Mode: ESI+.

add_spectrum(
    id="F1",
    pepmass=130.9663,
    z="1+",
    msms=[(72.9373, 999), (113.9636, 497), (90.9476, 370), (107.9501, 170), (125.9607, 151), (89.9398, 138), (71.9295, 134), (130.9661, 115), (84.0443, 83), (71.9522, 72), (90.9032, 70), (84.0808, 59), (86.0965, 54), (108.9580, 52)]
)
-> Likely inorganic or metal-containing ion. RT = 2.1 min

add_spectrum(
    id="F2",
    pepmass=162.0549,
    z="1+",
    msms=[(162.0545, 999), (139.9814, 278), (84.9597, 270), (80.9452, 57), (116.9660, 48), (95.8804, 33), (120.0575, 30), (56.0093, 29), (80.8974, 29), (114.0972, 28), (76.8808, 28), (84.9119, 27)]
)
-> Composition C9H8NO2+; not identified further. A better scan would help confirm this. RT = 2.2 min

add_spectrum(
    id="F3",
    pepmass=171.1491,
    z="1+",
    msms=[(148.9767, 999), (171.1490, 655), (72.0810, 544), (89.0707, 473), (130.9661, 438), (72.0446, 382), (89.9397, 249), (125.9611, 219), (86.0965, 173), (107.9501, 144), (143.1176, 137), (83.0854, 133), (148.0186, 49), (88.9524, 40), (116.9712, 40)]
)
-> Ion formula probably C9H19N2O+. RT = 2.2 min

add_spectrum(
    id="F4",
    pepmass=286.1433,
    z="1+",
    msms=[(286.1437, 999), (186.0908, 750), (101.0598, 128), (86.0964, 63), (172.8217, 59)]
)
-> Likely formula C17H19NO3 ([M+H]+, ion C17H20NO3+). RT = 2.2 min.
Peak formulas, by exact mass: 86.0964 C5H12N+; 101.0598 C5H9O2+; 186.0908 C12H12NO+; 286.1437 precursor

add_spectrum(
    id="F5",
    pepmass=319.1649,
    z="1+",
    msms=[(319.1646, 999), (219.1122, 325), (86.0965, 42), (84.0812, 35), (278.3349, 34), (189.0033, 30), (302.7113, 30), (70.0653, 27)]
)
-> Likely formula C17H22N2O4 ([M+H]+, ion C17H23N2O4+). A better scan would help confirm this. RT = 2.2 min.
Peak formulas, by exact mass: 70.0653 C4H8N+; 84.0812 C5H10N+; 86.0965 C5H12N+; 219.1122 C12H15N2O2+; 319.1646 precursor

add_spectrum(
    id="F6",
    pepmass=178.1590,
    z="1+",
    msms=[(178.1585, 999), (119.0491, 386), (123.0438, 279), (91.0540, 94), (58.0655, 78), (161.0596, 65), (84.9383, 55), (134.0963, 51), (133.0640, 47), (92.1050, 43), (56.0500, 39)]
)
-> Ion formula probably C12H20N+. A better scan would help confirm this. RT = 2.2 min

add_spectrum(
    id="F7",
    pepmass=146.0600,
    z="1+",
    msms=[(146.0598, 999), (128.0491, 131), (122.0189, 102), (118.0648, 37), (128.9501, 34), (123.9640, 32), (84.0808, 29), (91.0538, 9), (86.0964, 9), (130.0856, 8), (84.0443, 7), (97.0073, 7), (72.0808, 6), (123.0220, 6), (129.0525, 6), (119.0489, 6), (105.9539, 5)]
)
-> Composition C9H8NO+; not identified further. RT = 2.3 min

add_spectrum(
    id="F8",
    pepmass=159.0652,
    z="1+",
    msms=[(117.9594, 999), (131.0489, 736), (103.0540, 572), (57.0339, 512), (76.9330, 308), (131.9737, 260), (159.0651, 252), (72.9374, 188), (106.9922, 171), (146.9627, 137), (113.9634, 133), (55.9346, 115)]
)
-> Ion formula probably C7H11O4+. A better scan would help confirm this. RT = 2.3 min

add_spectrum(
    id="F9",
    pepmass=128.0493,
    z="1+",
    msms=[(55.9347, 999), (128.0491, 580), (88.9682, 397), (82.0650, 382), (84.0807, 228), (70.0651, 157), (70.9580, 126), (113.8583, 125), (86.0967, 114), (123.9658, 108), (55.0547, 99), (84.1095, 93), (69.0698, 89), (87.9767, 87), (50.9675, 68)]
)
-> Composition C9H6N+; not identified further. Another ion of the same compound would help confirm this. Much of the strong signal is not assigned to this ion. RT = 2.3 min

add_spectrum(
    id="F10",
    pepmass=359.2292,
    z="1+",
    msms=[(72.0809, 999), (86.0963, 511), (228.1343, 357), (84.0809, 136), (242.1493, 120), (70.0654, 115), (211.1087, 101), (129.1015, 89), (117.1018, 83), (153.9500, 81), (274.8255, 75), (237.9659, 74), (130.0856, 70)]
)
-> Tentatively Val-Gln-Ile, CCC(C)C(NC(=O)C(CCC(N)=O)NC(=O)C(N)C(C)C)C(=O)O or a related isomer (C16H30N4O5, [M+H]+). RT = 2.3 min.
Peak formulas, by exact mass: 70.0654 C4H8N+; 72.0809 C4H10N+; 84.0809 C5H10N+; 86.0963 C5H12N+; 117.1018 C5H13N2O+; 129.1015 C6H13N2O+; 130.0856 C6H12NO2+; 228.1343 C10H18N3O3+; 242.1493 C11H20N3O3+
Candidates for C16H30N4O5 [M+H]+, with the chance of each: Val-Gln-Ile, CCC(C)C(NC(=O)C(CCC(N)=O)NC(=O)C(N)C(C)C)C(=O)O, p=15%; Val-Gln-Leu, CC(C)CC(NC(=O)C(CCC(N)=O)NC(=O)C(N)C(C)C)C(=O)O, p=13%; not listed, p=72%

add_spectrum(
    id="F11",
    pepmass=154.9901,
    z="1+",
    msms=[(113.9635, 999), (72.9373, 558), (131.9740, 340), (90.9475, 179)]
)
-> Likely inorganic or metal-containing ion. RT = 2.3 min

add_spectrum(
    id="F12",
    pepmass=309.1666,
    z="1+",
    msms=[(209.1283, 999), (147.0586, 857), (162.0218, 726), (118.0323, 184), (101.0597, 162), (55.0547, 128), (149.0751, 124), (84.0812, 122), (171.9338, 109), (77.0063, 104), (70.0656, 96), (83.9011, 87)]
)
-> Fragments with one fitting formula: 101.0597 C5H9O2+, 84.0812 C5H10N+, 70.0656 C4H8N+, 55.0547 C4H7+. RT = 2.3 min

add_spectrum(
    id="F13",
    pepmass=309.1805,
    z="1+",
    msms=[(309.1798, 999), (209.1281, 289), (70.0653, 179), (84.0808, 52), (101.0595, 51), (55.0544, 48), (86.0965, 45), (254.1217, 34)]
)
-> Likely formula C16H24N2O4 ([M+H]+, ion C16H25N2O4+). A better scan would help confirm this. RT = 2.4 min.
Peak formulas, by exact mass: 55.0544 C4H7+; 70.0653 C4H8N+; 84.0808 C5H10N+; 86.0965 C5H12N+; 101.0595 C5H9O2+; 209.1281 C11H17N2O2+; 309.1798 precursor
Candidates for C16H24N2O4 [M+H]+, with the chance of each: COCC(NC(=O)OC(C)(C)C)C(=O)NCc1ccccc1, p=10%; not listed, p=90%

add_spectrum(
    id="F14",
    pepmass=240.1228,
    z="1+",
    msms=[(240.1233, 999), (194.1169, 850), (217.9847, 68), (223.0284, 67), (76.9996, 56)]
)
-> Likely formula C12H17NO4 ([M+H]+, ion C12H18NO4+). Likely class: Carboxylic acids and derivatives. RT = 2.4 min.
Peak formulas, by exact mass: 194.1169 C11H16NO2+ (loss of CH2O2); 240.1233 precursor
Candidates for C12H17NO4 [M+H]+, with the chance of each: CCC(C(=O)O)N1C(=O)C2CCCCC2C1=O, p=35%; not listed, p=65%

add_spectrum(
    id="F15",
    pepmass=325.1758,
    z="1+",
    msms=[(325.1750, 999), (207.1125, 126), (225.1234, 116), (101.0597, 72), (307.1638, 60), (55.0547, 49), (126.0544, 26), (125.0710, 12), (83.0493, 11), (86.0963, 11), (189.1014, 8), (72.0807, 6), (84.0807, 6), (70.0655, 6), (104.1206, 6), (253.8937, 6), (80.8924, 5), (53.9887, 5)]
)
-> Ion formula probably C16H25N2O5+. RT = 2.4 min.
Peak formulas, by exact mass: 55.0547 C4H7+; 70.0655 C4H8N+; 72.0807 C4H10N+; 83.0493 C5H7O+; 84.0807 C5H10N+; 86.0963 C5H12N+; 101.0597 C5H9O2+; 125.0710 C6H9N2O+; 126.0544 C6H8NO2+; 189.1014 C11H13N2O+; 207.1125 C11H15N2O2+; 225.1234 C11H17N2O3+; 307.1638 C16H23N2O4+ (loss of H2O); 325.1750 precursor

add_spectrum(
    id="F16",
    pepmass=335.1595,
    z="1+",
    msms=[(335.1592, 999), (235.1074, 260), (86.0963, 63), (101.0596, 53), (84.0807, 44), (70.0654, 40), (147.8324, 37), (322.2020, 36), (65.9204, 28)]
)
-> Ion formula probably C17H23N2O5+. RT = 2.4 min.
Peak formulas, by exact mass: 70.0654 C4H8N+; 84.0807 C5H10N+; 86.0963 C5H12N+; 101.0596 C5H9O2+; 235.1074 C12H15N2O3+; 335.1592 precursor

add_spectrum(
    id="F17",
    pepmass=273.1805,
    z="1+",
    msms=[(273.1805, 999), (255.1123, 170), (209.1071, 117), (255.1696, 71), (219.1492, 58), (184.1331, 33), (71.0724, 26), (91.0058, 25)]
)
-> Ion formula probably C13H25N2O4+. A better scan would help confirm this. RT = 2.4 min

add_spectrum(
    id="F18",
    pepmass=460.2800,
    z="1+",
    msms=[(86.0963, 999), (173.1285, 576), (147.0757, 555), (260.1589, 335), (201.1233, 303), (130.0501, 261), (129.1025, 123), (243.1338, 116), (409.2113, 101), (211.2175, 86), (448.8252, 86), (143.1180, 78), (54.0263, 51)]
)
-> Ranked ion formulas (unconfirmed): C25H38N3O5+ (score 0.62, explains 73%). The first would be C25H37N3O5 as [M+H]+. Under C25H38N3O5+: peaks explained: 243.1338 C11H19N2O4+, 211.2175 C13H27N2+, 201.1233 C9H17N2O3+, 173.1285 C8H17N2O2+, 147.0757 C5H11N2O3+, 143.1180 C7H15N2O+, 130.0501 C5H8NO3+, 129.1025 C6H13N2O+, 86.0963 C5H12N+. RT = 2.4 min

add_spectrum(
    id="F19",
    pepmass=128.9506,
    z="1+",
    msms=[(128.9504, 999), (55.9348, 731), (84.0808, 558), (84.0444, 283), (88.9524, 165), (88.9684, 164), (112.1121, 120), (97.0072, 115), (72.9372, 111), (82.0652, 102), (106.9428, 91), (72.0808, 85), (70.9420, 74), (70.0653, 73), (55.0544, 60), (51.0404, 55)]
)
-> Likely inorganic or metal-containing ion. RT = 2.5 min

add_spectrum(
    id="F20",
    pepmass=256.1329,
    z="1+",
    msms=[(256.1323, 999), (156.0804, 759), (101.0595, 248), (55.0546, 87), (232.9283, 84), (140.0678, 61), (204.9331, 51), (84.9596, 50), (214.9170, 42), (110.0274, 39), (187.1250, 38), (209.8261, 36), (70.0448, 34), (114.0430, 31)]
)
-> Ion formula probably C16H18NO2+. A better scan would help confirm this. RT = 2.5 min.
Peak formulas, by exact mass: 55.0546 C4H7+; 101.0595 C5H9O2+; 156.0804 C11H10N+; 256.1323 precursor

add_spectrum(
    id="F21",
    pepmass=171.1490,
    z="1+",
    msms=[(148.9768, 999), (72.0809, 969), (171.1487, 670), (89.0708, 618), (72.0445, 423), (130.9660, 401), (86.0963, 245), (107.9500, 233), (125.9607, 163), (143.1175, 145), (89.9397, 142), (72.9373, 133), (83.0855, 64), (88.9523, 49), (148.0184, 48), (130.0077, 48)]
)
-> Composition C9H19N2O+; not identified further. A better scan would help confirm this. RT = 2.5 min.
Peak formulas, by exact mass: 72.0445 C3H6NO+ (loss of C6H13N); 72.0809 C4H10N+ (loss of C5H9NO); 83.0855 C6H11+ (loss of C3H8N2O); 86.0963 C5H12N+ (loss of C4H7NO); 89.0708 C3H9N2O+ (loss of C6H10); 143.1175 C7H15N2O+ (loss of C2H4); 171.1487 precursor

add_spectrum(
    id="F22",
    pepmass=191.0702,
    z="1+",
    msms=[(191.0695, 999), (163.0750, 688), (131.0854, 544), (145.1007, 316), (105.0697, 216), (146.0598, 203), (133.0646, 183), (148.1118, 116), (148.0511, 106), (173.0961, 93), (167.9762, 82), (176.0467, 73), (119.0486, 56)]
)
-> Likely 3,4-Dimethoxycinnamic acid, COc1ccc(C=CC(=O)O)cc1OC (C11H12O4, [M+H-H2O]+). Likely class: Cinnamic acids and derivatives. RT = 2.6 min.
Peak formulas, by exact mass: 105.0697 C8H9+ (loss of C3H2O3); 119.0486 C8H7O+ (loss of C3H4O2); 133.0646 C9H9O+ (loss of C2H2O2); 148.0511 C9H8O2+•; 163.0750 C10H11O2+ (loss of CO); 176.0467 C10H8O3+•; 191.0695 precursor
Candidates for C11H12O4 [M+H-H2O]+, with the chance of each: 3,4-Dimethoxycinnamic acid, COc1ccc(C=CC(=O)O)cc1OC, p=90%; not listed, p=10%

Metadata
Organism: Rattus
Acquired on: Q Exactive
Preparation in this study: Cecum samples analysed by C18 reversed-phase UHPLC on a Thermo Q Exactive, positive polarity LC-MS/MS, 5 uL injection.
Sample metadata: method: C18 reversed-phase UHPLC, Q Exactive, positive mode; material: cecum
Data set: SEED - Rat Cecum
